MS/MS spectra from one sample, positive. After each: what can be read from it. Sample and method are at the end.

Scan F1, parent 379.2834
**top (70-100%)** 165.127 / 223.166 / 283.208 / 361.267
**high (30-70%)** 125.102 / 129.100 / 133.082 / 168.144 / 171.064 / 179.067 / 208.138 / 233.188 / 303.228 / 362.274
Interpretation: Best ion formula, uncertain: C23H39O4+. This scan alone may not settle the call. Some main peaks are unassigned, so the spectrum may be mixed. It comes off at 5.5 min.

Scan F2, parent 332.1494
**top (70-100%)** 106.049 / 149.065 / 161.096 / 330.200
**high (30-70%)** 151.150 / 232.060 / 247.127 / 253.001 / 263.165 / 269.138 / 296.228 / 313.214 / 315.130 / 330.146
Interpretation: Best ion formula, uncertain: C18H22NO5+. This scan alone may not settle the call. Some main peaks are unassigned, so the spectrum may be mixed. It comes off at 5.5 min.

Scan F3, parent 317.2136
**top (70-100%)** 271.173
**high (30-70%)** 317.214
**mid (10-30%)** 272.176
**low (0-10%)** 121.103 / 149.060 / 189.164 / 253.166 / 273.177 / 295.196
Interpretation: Losses from the precursor: C2H6O to 271.173. Formula candidates: C17H33O3S+ 0.25. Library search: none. It comes off at 5.5 min.

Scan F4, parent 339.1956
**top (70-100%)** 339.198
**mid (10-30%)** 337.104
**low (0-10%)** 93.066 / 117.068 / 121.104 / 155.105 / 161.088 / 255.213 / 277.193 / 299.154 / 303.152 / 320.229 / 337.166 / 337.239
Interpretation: Best ion formula, uncertain: C22H27O3+. It comes off at 5.5 min.

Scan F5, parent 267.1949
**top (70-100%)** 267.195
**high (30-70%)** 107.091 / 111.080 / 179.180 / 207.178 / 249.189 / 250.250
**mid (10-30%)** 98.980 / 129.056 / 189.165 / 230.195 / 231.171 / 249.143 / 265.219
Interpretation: Composition C16H27O3+; not identified further. It comes off at 5.6 min.

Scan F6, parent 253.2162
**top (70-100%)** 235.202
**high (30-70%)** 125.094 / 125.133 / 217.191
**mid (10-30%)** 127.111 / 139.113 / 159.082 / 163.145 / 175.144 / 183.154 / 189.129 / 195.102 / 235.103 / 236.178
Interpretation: Composition C16H29O2+; not identified further. This scan alone may not settle the call. Some main peaks are unassigned, so the spectrum may be mixed. It comes off at 5.6 min.

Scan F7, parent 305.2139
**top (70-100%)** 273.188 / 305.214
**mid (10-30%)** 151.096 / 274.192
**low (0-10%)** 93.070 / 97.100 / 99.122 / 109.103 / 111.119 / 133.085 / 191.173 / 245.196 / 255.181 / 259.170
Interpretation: Best ion formula, uncertain: C16H33O3S+. Confidence 0.61. It comes off at 5.6 min.
Assigned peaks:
  m/z 259.170 C14H27O2S+
  m/z 273.188 C15H29O2S+
  m/z 305.214 precursor

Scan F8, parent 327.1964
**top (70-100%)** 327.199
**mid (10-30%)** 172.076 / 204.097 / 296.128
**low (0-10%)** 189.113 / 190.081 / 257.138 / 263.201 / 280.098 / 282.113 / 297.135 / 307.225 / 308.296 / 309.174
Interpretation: Best ion formula, uncertain: C18H31O3S+. This scan alone may not settle the call. It comes off at 5.6 min.

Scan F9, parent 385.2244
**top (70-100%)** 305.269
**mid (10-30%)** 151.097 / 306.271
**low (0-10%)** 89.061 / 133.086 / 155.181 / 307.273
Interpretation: Tentatively 2-[2-(2-undecoxyethoxy)ethoxy]ethyl hydrogen sulfate, CCCCCCCCCCCOCCOCCOCCOS(=O)(=O)O or a related isomer (C17H36O7S, [M+H]+). Likely class: Organic sulfuric acids and derivatives. Confidence 0.62. It comes off at 5.6 min.
Assigned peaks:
  m/z 89.061 C4H9O2+
  m/z 133.086 C6H13O3+
  m/z 151.097 C6H15O4+
  m/z 305.269 C17H37O4+
Ranked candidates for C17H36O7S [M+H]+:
  2-[2-(2-undecoxyethoxy)ethoxy]ethyl hydrogen sulfate, CCCCCCCCCCCOCCOCCOCCOS(=O)(=O)O (0.62)
  not listed (0.38)

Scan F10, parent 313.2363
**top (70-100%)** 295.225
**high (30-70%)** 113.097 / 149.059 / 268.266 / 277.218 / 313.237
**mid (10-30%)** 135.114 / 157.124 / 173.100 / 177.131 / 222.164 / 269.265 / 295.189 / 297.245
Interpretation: Likely formula C18H32O4 ([M+H]+, ion C18H33O4+). It comes off at 5.6 min.

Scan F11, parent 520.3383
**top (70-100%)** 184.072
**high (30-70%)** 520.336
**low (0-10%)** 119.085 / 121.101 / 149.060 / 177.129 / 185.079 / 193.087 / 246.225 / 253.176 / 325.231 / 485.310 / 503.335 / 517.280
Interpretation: A weak lead: LPC 18:2, C26H50NO7P, [M+H]+. Confidence 0.65. It comes off at 5.6 min.
Assigned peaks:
  m/z 119.085 C9H11+
  m/z 121.101 C9H13+
  m/z 149.060 C9H9O2+
  m/z 184.072 C5H15NO4P+
  m/z 185.079 C9H13O4+
  m/z 520.336 precursor

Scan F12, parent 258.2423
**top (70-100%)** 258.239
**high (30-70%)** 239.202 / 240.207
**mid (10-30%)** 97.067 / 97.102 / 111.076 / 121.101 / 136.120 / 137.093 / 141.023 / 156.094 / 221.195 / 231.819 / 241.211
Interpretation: Low-mass fragments fit 97.102 C7H13+. Formula: undetermined. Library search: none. It comes off at 5.6 min.

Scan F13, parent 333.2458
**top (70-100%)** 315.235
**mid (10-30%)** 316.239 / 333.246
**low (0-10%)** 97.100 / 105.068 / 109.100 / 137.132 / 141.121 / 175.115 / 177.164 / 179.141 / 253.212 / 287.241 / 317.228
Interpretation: Best ion formula, uncertain: C18H37O3S+. Confidence 0.68. It comes off at 5.6 min.
Assigned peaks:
  m/z 97.100 C7H13+
  m/z 287.241 C17H35OS+
  m/z 315.235 C18H35O2S+
  m/z 333.246 precursor
Ranked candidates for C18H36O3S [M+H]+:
  2-hexadecylsulfinylacetic acid, CCCCCCCCCCCCCCCCS(=O)CC(=O)O (0.12)
  not listed (0.88)

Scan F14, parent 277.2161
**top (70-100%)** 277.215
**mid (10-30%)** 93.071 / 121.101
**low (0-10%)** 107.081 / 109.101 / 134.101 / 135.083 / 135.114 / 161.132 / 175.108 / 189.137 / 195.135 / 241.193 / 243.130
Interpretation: Composition C18H29O2+; not identified further. It comes off at 5.6 min.

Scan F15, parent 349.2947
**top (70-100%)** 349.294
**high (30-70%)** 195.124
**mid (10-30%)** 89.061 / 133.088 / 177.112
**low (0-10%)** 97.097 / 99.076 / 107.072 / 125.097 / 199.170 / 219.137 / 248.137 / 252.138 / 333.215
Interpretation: Composition C19H41O5+; not identified further. This scan alone may not settle the call. It comes off at 5.6 min.

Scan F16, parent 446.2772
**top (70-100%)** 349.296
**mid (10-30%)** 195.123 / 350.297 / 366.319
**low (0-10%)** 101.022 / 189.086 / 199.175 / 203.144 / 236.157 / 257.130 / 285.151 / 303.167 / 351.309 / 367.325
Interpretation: Tentatively CCCCCCCCCCCOCCOCCOCCOCCOS(=O)(=O)O or a related isomer (C19H40O8S, [M+NH4]+). Likely class: Organic sulfuric acids and derivatives. Confidence 0.58. It comes off at 5.7 min.
Assigned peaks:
  m/z 195.123 C8H19O5+
  m/z 349.296 C19H41O5+
Ranked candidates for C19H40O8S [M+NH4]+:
  CCCCCCCCCCCOCCOCCOCCOCCOS(=O)(=O)O (0.58)
  not listed (0.42)

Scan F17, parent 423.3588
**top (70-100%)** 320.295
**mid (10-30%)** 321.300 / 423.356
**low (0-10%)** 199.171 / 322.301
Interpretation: Tentatively CCCCCC=CCC=CCCCCCCCC(=O)NCCC[N+](C)(C)CC(=O)[O-] or a related isomer (C25H46N2O3, [M+H]+). Confidence 0.54. It comes off at 5.7 min.
Assigned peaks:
  m/z 320.295 C21H38NO+
  m/z 423.356 precursor
Ranked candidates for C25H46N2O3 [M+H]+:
  CCCCCC=CCC=CCCCCCCCC(=O)NCCC[N+](C)(C)CC(=O)[O-] (0.54)
  not listed (0.46)

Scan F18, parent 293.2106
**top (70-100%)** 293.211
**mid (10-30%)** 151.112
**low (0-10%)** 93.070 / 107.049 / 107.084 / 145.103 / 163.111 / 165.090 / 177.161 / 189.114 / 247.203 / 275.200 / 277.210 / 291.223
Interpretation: Composition C18H29O3+; not identified further. It comes off at 5.7 min.

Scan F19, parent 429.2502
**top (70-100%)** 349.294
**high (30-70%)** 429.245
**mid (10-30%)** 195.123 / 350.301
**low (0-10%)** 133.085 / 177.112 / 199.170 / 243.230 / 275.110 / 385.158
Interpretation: Tentatively CCCCCCCCCCCOCCOCCOCCOCCOS(=O)(=O)O or a related isomer (C19H40O8S, [M+H]+). Likely class: Organic sulfuric acids and derivatives. Confidence 0.51. It comes off at 5.7 min.
Assigned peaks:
  m/z 133.085 C6H13O3+
  m/z 177.112 C8H17O4+
  m/z 195.123 C8H19O5+
  m/z 199.170 C12H23O2+
  m/z 349.294 C19H41O5+
Ranked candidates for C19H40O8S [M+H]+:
  CCCCCCCCCCCOCCOCCOCCOCCOS(=O)(=O)O (0.51)
  not listed (0.49)

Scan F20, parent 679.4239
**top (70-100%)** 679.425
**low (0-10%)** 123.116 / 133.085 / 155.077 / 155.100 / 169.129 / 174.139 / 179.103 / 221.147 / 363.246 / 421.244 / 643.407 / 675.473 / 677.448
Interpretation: Best ion formula, uncertain: C32H64NaO13+. Another ion of the same compound would help confirm this. It comes off at 5.7 min.

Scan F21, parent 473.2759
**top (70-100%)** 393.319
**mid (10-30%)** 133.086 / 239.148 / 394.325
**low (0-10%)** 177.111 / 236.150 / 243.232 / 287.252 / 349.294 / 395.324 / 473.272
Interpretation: Likely formula C21H44O9S ([M+H]+, ion C21H45O9S+). Likely class: Organic sulfuric acids and derivatives. Confidence 0.89. It comes off at 5.7 min.
Assigned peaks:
  m/z 133.086 C6H13O3+
  m/z 177.111 C8H17O4+
  m/z 239.148 C10H23O6+
  m/z 243.232 C15H31O2+
  m/z 393.319 C21H45O6+
  m/z 473.272 precursor
Ranked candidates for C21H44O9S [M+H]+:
  CCCCCCCCCCCOCCOCCOCCOCCOCCOS(=O)(=O)O (in silico) (0.20)
  not listed (0.80)

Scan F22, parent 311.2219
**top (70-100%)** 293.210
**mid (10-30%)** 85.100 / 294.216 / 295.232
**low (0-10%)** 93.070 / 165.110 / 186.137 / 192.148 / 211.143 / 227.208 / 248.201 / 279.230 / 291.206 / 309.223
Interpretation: Likely formula C18H30O4 ([M+H]+, ion C18H31O4+). Confidence 0.77. It comes off at 5.7 min.
Assigned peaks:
  m/z 85.100 C6H13+
  m/z 93.070 C7H9+
  m/z 165.110 C7H17O4+
  m/z 293.210 C18H29O3+

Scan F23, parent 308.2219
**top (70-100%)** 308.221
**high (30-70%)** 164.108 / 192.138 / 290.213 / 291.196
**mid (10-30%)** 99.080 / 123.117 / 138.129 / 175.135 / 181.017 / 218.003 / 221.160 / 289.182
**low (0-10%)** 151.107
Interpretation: Likely formula C18H29NO3 ([M+H]+, ion C18H30NO3+). It comes off at 5.7 min.

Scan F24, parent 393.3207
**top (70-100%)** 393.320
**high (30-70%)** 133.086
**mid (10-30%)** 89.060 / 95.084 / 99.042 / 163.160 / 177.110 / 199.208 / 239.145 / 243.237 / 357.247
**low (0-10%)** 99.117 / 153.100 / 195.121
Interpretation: Likely formula C21H44O6 ([M+H]+, ion C21H45O6+). It comes off at 5.7 min.

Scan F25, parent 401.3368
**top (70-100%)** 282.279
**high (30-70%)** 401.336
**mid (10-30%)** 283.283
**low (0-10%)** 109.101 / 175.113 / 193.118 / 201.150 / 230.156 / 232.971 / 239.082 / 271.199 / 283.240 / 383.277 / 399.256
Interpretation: Best ion formula, uncertain: C22H45N2O4+. Likely class: Carboxylic acids and derivatives. Confidence 0.63. It comes off at 5.8 min.
Assigned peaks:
  m/z 282.279 C18H36NO+
  m/z 401.336 precursor
Ranked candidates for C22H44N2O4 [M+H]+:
  CCCCCCCCCCCCCCCC(=O)NCCN(CCO)CC(=O)O (0.38)
  not listed (0.62)

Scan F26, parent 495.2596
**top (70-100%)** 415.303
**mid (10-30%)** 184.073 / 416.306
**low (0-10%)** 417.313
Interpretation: Likely formula C21H44O9S ([M+Na]+, ion C21H44NaO9S+). Likely class: Organic sulfuric acids and derivatives. Another ion of the same compound would help confirm this. Confidence 0.85. It comes off at 5.8 min.
Assigned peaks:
  m/z 415.303 C21H44NaO6+

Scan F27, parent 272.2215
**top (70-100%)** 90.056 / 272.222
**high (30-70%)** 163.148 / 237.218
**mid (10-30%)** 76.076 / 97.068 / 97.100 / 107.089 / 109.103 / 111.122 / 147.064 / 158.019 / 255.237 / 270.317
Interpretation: Likely formula C15H29NO3 ([M+H]+, ion C15H30NO3+). It comes off at 5.8 min.

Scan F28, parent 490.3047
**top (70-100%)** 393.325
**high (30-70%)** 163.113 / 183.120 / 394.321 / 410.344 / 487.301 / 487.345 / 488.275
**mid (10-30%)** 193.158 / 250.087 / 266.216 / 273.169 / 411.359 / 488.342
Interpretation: Composition C21H48NO9S+; not identified further. This scan alone may not settle the call. It comes off at 5.8 min.

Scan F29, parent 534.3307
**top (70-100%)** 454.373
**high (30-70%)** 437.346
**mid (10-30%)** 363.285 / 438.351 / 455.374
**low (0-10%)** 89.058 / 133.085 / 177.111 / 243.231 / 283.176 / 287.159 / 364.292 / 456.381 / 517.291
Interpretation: Likely formula C23H48O10S ([M+NH4]+, ion C23H52NO10S+). It comes off at 5.8 min.

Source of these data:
Sample origin: Homo sapiens
MS platform: maXis
Preparation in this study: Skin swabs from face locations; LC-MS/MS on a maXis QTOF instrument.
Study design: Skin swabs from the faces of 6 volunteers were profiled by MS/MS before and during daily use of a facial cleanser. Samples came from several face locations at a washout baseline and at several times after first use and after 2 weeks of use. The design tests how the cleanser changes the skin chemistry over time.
Sample metadata: time: day 1, 8 hours after first use; material: facial skin swab; treatment: Colgate facial cleanser
Project: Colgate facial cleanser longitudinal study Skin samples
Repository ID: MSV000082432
